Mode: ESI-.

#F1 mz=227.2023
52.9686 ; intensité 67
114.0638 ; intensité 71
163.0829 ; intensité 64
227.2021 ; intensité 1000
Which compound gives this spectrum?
The ion is C14H27O2-. Elutes at 5.3 min. CE 40.

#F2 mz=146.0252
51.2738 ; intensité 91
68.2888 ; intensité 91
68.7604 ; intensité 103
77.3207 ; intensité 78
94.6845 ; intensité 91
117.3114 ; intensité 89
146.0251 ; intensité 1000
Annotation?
Best ion formula, uncertain: C8H4NO2-. A better scan would help confirm this. Elutes at 5.3 min. CE 40.

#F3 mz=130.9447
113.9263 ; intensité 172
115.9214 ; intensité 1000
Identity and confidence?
Likely inorganic or metal-containing ion. Elutes at 5.3 min. CE 40.

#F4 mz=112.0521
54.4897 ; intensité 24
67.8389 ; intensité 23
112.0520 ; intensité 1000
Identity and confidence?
Best ion formula, uncertain: C4H6N3O-. A better scan would help confirm this. Elutes at 5.4 min. CE 40.

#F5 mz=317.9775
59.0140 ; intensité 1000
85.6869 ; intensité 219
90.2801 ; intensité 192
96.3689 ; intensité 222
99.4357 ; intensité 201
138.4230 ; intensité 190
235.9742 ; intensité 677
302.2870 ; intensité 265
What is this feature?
Reads as salt cluster ion (C6H11NO8PNaK-). A better scan would help confirm this. Elutes at 5.4 min. CE 40.

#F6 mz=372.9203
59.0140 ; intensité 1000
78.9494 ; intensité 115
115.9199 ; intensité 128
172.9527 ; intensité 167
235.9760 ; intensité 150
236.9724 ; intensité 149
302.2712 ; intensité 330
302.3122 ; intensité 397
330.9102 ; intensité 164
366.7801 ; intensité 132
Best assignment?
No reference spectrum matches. No confident formula. Precursor loses C2H2O to 330.9102. Elutes at 5.4 min. CE 40.

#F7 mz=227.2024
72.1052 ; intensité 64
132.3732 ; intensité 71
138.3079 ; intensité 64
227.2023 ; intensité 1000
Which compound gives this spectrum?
Best ion formula, uncertain: C14H27O2-. A better scan would help confirm this. Elutes at 5.5 min. CE 40.

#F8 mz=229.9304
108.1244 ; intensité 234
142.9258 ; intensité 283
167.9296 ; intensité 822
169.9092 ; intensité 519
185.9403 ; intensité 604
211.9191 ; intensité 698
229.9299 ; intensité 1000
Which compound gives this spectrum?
Likely inorganic or metal-containing ion. Elutes at 5.5 min. CE 40.

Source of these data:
Sample origin: Mus musculus
MS platform: Thermo Q Exactive HF hybrid Orbitrap
Sample metadata: material: anterior cingulate cortex; genotype: Shank3b knockout; chromatography: Reversed phase; Thermo Hypersil GOLD aQ (100 x 2.1mm,1.9um); sample source: Anterior Cingulate Cortex; treatment: KO
Study: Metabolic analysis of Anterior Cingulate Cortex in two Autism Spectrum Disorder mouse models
